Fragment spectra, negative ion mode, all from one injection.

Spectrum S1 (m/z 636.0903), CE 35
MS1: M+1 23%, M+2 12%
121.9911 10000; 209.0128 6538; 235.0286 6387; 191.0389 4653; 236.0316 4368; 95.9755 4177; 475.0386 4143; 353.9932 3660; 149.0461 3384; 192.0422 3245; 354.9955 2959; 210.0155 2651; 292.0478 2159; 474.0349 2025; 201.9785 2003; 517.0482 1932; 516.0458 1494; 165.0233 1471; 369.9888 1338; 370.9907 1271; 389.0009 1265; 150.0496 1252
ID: Mass differences fit C6H10O5 to 474.0349. No confident formula. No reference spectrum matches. tR 341 s.

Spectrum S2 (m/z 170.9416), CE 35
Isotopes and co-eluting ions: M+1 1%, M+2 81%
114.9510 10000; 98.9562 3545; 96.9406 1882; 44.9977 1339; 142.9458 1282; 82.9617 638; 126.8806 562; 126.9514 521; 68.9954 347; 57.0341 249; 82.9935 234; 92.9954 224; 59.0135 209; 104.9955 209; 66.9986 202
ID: Likely inorganic or metal-containing ion. tR 342 s.

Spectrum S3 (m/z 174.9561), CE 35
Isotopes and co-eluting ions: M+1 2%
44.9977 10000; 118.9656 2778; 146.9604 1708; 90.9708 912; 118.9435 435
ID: Likely inorganic or metal-containing ion. tR 340 s.

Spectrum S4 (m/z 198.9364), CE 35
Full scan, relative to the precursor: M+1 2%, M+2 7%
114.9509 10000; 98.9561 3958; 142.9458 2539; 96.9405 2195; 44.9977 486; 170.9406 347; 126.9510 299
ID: Likely inorganic or metal-containing ion. tR 342 s.

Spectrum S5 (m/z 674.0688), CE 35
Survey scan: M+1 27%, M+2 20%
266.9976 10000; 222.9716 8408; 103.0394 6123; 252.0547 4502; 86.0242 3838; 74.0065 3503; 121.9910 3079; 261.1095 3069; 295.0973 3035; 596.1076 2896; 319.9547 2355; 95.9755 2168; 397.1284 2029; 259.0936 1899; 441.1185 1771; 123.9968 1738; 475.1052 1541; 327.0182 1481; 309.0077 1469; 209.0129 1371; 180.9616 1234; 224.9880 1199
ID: No confident formula. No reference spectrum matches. tR 340 s.

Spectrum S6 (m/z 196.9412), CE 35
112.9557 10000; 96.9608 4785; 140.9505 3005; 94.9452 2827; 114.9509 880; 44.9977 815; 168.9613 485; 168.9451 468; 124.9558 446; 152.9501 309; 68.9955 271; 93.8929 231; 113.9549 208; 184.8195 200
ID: Likely inorganic or metal-containing ion. tR 342 s.

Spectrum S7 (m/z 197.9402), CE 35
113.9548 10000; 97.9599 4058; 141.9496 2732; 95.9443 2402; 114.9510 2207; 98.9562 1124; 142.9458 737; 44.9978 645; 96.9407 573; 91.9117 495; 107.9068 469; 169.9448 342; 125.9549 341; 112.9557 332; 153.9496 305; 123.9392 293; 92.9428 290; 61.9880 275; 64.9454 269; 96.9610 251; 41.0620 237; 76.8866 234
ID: Likely inorganic or metal-containing ion. tR 340 s.

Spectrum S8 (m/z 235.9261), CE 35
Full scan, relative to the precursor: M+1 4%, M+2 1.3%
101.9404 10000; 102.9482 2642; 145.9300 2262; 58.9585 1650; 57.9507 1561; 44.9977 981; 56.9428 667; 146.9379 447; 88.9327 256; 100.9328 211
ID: Likely inorganic or metal-containing ion. tR 340 s.

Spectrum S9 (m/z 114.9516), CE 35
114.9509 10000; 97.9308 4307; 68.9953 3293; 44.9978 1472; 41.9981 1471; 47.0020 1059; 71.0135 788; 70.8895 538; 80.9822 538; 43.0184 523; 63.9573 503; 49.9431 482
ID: No confident formula. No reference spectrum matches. tR 342 s.

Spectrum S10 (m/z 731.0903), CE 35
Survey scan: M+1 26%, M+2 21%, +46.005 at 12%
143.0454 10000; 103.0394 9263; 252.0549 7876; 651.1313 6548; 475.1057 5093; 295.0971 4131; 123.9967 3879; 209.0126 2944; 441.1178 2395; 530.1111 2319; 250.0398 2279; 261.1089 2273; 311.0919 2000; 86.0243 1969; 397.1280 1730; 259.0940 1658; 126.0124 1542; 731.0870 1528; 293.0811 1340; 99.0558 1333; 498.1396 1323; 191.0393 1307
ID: No confident formula. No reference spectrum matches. tR 343 s.

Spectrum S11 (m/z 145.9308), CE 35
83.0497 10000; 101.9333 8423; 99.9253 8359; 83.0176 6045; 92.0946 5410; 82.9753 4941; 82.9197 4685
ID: Likely inorganic or metal-containing ion. This scan alone may not settle the call. tR 343 s.

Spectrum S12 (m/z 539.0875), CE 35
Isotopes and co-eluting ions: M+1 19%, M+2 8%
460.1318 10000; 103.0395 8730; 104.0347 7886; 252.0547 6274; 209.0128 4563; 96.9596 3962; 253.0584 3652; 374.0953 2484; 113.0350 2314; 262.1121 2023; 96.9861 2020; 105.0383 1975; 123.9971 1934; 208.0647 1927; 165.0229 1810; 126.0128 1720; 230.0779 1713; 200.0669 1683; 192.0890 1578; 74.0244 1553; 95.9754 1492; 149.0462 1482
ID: No confident formula. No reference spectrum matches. tR 342 s.

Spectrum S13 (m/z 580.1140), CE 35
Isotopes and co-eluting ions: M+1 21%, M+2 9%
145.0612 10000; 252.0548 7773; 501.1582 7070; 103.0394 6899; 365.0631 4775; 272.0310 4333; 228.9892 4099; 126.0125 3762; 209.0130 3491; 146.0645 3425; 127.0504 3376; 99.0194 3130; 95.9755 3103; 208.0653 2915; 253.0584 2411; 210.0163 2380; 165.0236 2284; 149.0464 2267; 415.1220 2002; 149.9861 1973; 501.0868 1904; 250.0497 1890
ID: No confident formula. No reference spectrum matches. tR 342 s.

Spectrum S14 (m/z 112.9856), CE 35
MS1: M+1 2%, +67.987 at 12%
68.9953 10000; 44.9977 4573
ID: [M-H]- of C2HF3O2, probably Trifluoroacetic acid, O=C(O)C(F)(F)F. Class: Carboxylic acids and derivatives. tR 340 s.
Structure candidates for C2HF3O2 [M-H]-, most likely first: Trifluoroacetic acid, O=C(O)C(F)(F)F (81%); something else (19%)
Peak formulas, by exact mass: 68.9953 = CF3-

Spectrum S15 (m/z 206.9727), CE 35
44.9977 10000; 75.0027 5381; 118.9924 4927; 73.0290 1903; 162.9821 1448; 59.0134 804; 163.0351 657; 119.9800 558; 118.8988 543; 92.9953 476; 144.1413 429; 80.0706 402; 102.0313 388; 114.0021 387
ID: Mass differences fit CO2 to 162.9821. No confident formula. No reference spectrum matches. tR 343 s.

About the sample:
Source: Homo sapiens
Instrument: Thermo Orbitrap Fusion Lumos Tribrid
Sample: treatment: CD19 CAR T cell therapy; time: day 28 after CAR T infusion; material: bone marrow serum; clinical group: leukemia, long-term responder to CD19 CAR T therapy; method: reversed-phase negative; sample source: Bone marrow serum
Project: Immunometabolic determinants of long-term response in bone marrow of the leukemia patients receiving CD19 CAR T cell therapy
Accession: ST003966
